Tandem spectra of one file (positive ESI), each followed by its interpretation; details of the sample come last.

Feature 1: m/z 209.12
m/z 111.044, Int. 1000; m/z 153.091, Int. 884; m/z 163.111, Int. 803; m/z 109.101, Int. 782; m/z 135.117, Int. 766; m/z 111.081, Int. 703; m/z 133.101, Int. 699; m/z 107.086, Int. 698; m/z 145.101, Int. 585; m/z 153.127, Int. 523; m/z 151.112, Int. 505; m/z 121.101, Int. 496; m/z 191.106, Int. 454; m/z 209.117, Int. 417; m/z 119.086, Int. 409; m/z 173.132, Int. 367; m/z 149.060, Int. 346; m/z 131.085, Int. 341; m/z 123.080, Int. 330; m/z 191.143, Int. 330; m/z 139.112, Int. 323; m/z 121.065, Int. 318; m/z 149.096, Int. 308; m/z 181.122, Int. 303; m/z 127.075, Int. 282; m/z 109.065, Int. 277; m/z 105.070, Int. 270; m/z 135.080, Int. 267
Unknown. Observed at 3.0 min.

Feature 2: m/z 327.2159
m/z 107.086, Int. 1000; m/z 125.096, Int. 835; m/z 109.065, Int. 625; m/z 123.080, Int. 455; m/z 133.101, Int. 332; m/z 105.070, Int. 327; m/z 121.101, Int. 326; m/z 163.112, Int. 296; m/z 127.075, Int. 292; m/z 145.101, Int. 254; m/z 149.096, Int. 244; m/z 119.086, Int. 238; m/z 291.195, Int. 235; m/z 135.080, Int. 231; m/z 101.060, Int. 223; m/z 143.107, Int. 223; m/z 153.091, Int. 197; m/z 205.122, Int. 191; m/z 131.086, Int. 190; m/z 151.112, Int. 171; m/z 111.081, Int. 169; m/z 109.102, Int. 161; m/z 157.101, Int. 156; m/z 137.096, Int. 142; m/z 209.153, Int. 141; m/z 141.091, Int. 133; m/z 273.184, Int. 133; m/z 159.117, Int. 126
Fragments with one fitting formula: 163.112 C11H15O+, 133.101 C10H13+, 127.075 C7H11O2+, 125.096 C8H13O+, 123.080 C8H11O+, 109.065 C7H9O+, 107.086 C8H11+, 105.070 C8H9+. Observed at 3.0 min.

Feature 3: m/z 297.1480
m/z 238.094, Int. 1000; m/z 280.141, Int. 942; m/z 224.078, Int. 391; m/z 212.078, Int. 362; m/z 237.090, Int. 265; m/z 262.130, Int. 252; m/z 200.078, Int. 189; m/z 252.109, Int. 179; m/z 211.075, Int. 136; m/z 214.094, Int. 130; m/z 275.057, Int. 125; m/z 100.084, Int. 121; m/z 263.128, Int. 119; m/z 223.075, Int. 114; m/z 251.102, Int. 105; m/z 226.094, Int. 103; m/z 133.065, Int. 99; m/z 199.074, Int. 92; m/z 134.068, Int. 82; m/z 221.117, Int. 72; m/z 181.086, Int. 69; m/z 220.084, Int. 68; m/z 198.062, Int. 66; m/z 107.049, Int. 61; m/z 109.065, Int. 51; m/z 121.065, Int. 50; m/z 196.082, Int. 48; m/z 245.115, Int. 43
Fragments with one fitting formula: 109.065 C7H9O+, 107.049 C7H7O+. Observed at 3.0 min.

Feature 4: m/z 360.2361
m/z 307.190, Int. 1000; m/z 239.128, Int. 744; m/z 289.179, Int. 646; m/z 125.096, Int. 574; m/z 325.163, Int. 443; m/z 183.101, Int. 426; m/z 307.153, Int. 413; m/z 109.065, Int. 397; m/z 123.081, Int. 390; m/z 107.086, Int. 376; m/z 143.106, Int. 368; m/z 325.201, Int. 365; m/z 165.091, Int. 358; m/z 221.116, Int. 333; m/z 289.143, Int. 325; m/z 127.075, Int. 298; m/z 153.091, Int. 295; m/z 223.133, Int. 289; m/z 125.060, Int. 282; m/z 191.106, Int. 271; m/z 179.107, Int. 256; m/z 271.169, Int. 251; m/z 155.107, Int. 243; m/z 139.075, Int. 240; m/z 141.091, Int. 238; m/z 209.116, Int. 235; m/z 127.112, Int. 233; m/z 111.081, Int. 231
Fragments with one fitting formula: 155.107 C9H15O2+, 141.091 C8H13O2+, 127.075 C7H11O2+, 125.096 C8H13O+, 125.060 C7H9O2+, 123.081 C8H11O+, 109.065 C7H9O+, 107.086 C8H11+. Observed at 3.0 min.

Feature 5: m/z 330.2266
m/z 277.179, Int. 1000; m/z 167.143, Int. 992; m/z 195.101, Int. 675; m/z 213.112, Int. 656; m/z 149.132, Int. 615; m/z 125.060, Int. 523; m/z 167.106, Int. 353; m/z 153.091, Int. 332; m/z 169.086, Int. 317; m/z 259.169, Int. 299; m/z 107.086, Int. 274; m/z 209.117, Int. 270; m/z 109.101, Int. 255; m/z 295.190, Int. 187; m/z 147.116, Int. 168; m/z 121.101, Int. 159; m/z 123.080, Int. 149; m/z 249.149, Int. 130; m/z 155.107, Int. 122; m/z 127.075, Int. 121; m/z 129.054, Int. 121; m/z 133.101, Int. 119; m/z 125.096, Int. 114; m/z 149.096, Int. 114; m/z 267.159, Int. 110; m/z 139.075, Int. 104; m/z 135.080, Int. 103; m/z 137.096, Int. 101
Fragments with one fitting formula: 167.143 C11H19O+, 155.107 C9H15O2+, 149.132 C11H17+, 147.116 C11H15+, 125.060 C7H9O2+, 123.080 C8H11O+, 109.101 C8H13+, 107.086 C8H11+. Observed at 3.0 min.

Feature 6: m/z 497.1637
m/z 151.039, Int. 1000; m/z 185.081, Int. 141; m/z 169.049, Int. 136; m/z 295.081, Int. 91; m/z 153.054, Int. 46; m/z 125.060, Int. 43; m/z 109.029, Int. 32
No annotation. Observed at 3.0 min.

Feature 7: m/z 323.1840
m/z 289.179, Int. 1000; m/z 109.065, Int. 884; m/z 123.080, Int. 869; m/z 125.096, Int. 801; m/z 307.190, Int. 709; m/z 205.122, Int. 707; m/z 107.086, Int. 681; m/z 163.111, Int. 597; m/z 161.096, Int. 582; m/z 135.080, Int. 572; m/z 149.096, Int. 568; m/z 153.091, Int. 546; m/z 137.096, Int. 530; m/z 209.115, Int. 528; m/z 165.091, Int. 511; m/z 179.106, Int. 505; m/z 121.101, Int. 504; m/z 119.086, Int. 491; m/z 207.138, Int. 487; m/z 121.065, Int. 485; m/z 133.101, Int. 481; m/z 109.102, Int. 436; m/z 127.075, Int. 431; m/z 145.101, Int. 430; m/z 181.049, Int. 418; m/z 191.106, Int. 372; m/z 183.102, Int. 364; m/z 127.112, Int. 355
Fragments with one fitting formula: 149.096 C10H13O+, 137.096 C9H13O+, 135.080 C9H11O+, 125.096 C8H13O+, 123.080 C8H11O+, 119.086 C9H11+, 109.065 C7H9O+, 107.086 C8H11+. Observed at 3.1 min.

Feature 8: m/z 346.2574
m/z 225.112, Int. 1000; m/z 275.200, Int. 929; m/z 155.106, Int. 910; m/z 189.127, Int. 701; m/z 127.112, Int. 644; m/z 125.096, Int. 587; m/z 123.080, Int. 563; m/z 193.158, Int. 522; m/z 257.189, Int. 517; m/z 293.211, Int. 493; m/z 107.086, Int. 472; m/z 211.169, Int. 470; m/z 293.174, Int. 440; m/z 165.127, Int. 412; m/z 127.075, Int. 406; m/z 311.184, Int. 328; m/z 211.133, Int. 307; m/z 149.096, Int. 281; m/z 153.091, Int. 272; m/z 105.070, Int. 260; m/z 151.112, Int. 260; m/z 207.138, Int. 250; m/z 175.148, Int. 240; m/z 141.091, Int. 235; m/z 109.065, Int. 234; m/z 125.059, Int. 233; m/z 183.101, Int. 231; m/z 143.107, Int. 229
Fragments with one fitting formula: 155.106 C9H15O2+, 127.112 C8H15O+, 127.075 C7H11O2+, 125.096 C8H13O+, 123.080 C8H11O+, 109.065 C7H9O+, 107.086 C8H11+, 105.070 C8H9+. Observed at 3.1 min.

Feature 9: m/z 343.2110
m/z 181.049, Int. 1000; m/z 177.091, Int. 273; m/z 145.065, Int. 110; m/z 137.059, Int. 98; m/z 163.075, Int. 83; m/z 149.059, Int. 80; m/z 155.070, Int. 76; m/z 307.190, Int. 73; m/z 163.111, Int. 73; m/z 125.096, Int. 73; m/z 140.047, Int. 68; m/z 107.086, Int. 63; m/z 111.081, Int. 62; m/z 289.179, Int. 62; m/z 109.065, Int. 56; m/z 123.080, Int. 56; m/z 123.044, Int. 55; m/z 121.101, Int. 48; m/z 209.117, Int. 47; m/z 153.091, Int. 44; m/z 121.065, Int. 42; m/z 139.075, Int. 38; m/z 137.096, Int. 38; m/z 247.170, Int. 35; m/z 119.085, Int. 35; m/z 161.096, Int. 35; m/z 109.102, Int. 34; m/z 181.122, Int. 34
Fragments with one fitting formula: 155.070 C8H11O3+, 125.096 C8H13O+, 123.080 C8H11O+, 123.044 C7H7O2+, 111.081 C7H11O+, 109.065 C7H9O+, 107.086 C8H11+. Observed at 3.1 min.

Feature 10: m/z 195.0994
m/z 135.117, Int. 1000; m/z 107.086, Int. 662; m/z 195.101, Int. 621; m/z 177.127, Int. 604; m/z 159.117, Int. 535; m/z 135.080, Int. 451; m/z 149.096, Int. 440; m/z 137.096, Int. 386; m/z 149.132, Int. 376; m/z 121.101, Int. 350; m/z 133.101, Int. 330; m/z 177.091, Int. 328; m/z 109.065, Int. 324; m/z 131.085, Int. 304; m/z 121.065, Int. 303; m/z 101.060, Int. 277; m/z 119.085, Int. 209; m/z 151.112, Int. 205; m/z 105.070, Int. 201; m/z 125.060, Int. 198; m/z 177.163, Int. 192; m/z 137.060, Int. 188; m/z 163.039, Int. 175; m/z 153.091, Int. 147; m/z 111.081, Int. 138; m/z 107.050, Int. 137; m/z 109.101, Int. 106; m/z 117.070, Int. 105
Fragments with one fitting formula: 151.112 C10H15O+, 125.060 C7H9O2+, 121.065 C8H9O+, 111.081 C7H11O+, 109.101 C8H13+, 101.060 C5H9O2+. Observed at 3.1 min.

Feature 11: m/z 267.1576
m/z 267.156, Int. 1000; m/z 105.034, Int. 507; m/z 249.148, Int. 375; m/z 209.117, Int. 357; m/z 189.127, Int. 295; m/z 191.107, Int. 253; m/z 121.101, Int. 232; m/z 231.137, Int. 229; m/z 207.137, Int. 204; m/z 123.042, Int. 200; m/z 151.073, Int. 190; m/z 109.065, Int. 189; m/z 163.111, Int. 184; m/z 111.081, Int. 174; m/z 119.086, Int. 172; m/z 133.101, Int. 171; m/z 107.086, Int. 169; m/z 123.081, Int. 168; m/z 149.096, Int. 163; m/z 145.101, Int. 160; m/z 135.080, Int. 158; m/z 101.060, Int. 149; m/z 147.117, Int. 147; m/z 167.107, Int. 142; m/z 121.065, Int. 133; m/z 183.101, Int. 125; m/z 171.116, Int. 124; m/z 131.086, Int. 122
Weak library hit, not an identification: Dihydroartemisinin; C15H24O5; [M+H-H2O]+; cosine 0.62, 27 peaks. Fragments with one fitting formula: 145.101 C11H13+, 135.080 C9H11O+, 133.101 C10H13+, 123.081 C8H11O+, 119.086 C9H11+, 111.081 C7H11O+, 109.065 C7H9O+, 107.086 C8H11+. Observed at 3.1 min.

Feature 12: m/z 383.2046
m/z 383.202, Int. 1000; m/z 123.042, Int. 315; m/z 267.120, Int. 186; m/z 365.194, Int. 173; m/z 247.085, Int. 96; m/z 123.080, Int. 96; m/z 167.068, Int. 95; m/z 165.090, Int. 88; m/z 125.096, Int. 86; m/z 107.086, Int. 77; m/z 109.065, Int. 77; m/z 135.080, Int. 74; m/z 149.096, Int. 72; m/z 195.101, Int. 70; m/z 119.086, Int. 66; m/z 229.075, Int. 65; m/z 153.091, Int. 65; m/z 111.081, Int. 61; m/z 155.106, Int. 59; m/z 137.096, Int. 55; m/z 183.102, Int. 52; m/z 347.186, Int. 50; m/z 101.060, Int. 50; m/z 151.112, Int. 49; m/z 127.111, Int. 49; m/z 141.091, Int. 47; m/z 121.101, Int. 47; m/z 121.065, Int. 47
Fragments with one fitting formula: 149.096 C10H13O+, 135.080 C9H11O+, 125.096 C8H13O+, 123.080 C8H11O+, 119.086 C9H11+, 111.081 C7H11O+, 109.065 C7H9O+, 107.086 C8H11+. Observed at 3.1 min.

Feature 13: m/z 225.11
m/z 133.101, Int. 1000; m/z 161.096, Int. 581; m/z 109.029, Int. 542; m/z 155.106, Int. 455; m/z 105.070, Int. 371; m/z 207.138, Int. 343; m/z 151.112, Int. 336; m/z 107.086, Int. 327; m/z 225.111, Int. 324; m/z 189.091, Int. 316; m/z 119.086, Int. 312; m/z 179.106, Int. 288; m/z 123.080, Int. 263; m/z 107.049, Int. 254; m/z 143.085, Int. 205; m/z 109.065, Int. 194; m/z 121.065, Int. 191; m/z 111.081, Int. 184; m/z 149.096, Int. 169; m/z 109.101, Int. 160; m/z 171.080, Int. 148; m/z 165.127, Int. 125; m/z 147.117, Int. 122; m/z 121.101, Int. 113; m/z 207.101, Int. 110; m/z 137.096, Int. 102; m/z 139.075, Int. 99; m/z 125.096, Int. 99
Fragments with one fitting formula: 155.106 C9H15O2+, 151.112 C10H15O+, 149.096 C10H13O+, 147.117 C11H15+, 125.096 C8H13O+, 111.081 C7H11O+, 109.101 C8H13+. Observed at 3.2 min.

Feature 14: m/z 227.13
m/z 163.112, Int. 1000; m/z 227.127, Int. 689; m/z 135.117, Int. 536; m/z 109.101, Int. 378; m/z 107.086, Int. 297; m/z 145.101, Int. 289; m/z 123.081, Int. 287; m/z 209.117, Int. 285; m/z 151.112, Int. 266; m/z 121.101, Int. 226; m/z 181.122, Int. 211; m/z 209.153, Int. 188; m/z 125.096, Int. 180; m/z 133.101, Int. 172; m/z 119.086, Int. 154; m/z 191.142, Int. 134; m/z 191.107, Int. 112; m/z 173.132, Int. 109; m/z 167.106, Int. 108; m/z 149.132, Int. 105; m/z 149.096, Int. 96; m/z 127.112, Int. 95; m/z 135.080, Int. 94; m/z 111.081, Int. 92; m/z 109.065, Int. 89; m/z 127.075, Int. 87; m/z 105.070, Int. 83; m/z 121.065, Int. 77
Fragments with one fitting formula: 173.132 C13H17+, 149.132 C11H17+, 135.117 C10H15+, 133.101 C10H13+, 119.086 C9H11+, 111.081 C7H11O+, 109.101 C8H13+, 107.086 C8H11+. Observed at 3.2 min.

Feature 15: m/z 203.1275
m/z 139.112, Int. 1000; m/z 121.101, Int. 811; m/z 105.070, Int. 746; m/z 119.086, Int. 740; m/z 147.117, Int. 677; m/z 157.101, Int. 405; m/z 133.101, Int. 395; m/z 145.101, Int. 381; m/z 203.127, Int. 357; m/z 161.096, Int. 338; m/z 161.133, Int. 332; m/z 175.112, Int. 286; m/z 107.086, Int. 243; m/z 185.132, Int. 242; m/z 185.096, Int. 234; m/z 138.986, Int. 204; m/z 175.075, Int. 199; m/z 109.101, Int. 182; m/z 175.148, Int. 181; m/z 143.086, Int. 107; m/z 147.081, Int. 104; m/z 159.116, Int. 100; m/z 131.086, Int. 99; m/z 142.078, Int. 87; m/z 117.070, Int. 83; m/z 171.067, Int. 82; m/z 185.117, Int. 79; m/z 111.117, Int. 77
Fragments with one fitting formula: 139.112 C9H15O+, 111.117 C8H15+, 109.101 C8H13+. Observed at 3.2 min.

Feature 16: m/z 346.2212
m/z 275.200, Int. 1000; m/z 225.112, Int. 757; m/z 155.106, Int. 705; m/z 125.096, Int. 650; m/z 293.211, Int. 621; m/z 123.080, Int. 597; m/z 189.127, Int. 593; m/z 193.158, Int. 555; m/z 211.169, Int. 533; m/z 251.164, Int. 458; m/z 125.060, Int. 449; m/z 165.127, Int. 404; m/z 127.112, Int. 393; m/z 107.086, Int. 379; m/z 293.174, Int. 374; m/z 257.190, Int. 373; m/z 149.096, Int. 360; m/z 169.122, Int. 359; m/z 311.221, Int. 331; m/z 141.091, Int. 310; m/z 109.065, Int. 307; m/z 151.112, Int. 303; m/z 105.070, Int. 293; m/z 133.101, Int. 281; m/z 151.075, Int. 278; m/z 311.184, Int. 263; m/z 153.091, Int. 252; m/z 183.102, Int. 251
Fragments with one fitting formula: 165.127 C11H17O+, 155.106 C9H15O2+, 149.096 C10H13O+, 127.112 C8H15O+, 125.096 C8H13O+, 125.060 C7H9O2+, 123.080 C8H11O+, 107.086 C8H11+. Observed at 3.2 min.

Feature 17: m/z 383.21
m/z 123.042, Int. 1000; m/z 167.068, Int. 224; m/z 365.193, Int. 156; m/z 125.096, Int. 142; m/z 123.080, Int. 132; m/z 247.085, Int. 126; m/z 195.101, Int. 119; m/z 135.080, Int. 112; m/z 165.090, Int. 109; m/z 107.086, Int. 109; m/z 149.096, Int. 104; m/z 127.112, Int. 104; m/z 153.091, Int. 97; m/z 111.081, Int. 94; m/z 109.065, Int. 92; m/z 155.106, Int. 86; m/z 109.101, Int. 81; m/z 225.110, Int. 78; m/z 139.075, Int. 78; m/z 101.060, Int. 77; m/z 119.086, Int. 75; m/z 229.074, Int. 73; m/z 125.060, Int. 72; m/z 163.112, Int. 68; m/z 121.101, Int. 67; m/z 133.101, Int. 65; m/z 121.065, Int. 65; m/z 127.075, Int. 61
Fragments with one fitting formula: 153.091 C9H13O2+, 149.096 C10H13O+, 135.080 C9H11O+, 127.112 C8H15O+, 125.096 C8H13O+, 123.080 C8H11O+, 111.081 C7H11O+, 107.086 C8H11+. Observed at 3.2 min.

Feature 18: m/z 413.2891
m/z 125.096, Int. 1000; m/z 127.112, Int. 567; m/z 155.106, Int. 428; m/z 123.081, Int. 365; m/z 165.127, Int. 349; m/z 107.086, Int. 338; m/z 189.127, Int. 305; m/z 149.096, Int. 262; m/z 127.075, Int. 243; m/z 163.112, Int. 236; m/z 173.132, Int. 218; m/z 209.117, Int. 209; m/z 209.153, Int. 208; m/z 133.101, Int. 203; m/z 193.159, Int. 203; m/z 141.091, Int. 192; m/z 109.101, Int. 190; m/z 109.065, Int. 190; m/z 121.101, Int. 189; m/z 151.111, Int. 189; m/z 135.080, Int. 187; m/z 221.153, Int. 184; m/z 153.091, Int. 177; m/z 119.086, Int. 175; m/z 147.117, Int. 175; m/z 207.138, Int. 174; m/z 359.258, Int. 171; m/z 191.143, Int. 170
Fragments with one fitting formula: 165.127 C11H17O+, 163.112 C11H15O+, 149.096 C10H13O+, 127.112 C8H15O+, 127.075 C7H11O2+, 125.096 C8H13O+, 123.081 C8H11O+, 107.086 C8H11+. Observed at 3.3 min.

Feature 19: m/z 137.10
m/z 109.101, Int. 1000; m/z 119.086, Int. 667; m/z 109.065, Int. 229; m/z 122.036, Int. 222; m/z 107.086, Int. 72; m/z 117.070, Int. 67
No annotation. Observed at 3.3 min.

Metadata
Listed for the study as a whole: Homo sapiens, Felis catus
Mass spectrometer: qExactive
Extract: 70% methanol swab extract
Method: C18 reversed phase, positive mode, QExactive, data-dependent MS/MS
Dataset: Fermentation Festival Samples GNPS
Tags: Fermentation
MassIVE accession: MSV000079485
